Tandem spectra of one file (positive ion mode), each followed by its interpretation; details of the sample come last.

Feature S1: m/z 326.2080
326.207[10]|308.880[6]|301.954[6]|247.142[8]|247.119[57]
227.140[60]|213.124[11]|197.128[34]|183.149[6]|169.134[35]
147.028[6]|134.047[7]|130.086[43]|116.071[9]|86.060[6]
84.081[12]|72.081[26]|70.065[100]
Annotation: Likely formula C16H27N3O4 ([M+H]+, ion C16H28N3O4+). Retention time: 79 s.
Peak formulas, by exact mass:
  326.207 C16H28N3O4+ precursor
  247.119 C14H17NO3+•
  227.140 C11H19N2O3+
  213.124 C10H17N2O3+
  197.128 C10H17N2O2+
  183.149 C10H19N2O+
  169.134 C9H17N2O+
  130.086 C6H12NO2+
  116.071 C5H10NO2+
  86.060 C4H8NO+
  84.081 C5H10N+
  72.081 C4H10N+
  70.065 C4H8N+
Structure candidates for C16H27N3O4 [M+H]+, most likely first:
  Ile-Pro-Pro, CCC(C)C(N)C(=O)N1CCCC1C(=O)N1CCCC1C(=O)O (29%)
  Leu-Pro-Pro, CC(C)CC(N)C(=O)N1CCCC1C(=O)N1CCCC1C(=O)O (7%)
  COC(=O)C1CCCN1C(=O)C1CCCN1C(=O)C(N)C(C)C (in silico) (4%)
  something else (60%)

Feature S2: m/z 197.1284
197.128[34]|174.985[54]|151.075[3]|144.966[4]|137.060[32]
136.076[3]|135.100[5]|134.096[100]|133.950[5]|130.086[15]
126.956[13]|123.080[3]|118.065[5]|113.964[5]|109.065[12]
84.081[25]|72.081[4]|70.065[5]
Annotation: Tentative composition C10H17N2O2+. Retention time: 80 s.
Peak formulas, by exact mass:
  197.128 C10H17N2O2+ precursor
  137.060 C8H9O2+
  134.096 C9H12N+
  130.086 C6H12NO2+
  118.065 C8H8N+
  109.065 C7H9O+
  84.081 C5H10N+
  72.081 C4H10N+
  70.065 C4H8N+
Structure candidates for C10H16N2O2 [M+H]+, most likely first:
  alpha-Amino-1H-pyrrole-1-hexanoic acid, NC(CCCCn1cccc1)C(=O)O (28%)
  something else (72%)

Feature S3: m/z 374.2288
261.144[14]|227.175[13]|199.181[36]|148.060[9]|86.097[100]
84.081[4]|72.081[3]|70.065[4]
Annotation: Tentatively Ile-Ile-Glu, CCC(C)C(N)C(=O)NC(C(=O)NC(CCC(=O)O)C(=O)O)C(C)CC or a related isomer (C17H31N3O6, [M+H]+). Retention time: 80 s.
Peak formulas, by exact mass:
  261.144 C11H21N2O5+
  227.175 C12H23N2O2+
  199.181 C11H23N2O+
  148.060 C5H10NO4+
  86.097 C5H12N+
  84.081 C5H10N+
  70.065 C4H8N+
Structure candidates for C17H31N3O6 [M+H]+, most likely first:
  Ile-Ile-Glu, CCC(C)C(N)C(=O)NC(C(=O)NC(CCC(=O)O)C(=O)O)C(C)CC (17%)
  Leu-Leu-Glu, CC(C)CC(N)C(=O)NC(CC(C)C)C(=O)NC(CCC(=O)O)C(=O)O (10%)
  Ile-Leu-Glu, CCC(C)C(N)C(=O)NC(CC(C)C)C(=O)NC(CCC(=O)O)C(=O)O (7%)
  Leu-Ile-Glu, CCC(C)C(NC(=O)C(N)CC(C)C)C(=O)NC(CCC(=O)O)C(=O)O (5%)
  something else (61%)

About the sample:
Organism: Mus musculus
Acquired on: Q Exactive
Preparation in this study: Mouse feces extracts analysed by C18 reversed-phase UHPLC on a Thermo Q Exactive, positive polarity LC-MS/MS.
Genotype: Fpr1 knockout
Medium: normal chow diet
Material: feces
Data set: SEED - Fpr1
MassIVE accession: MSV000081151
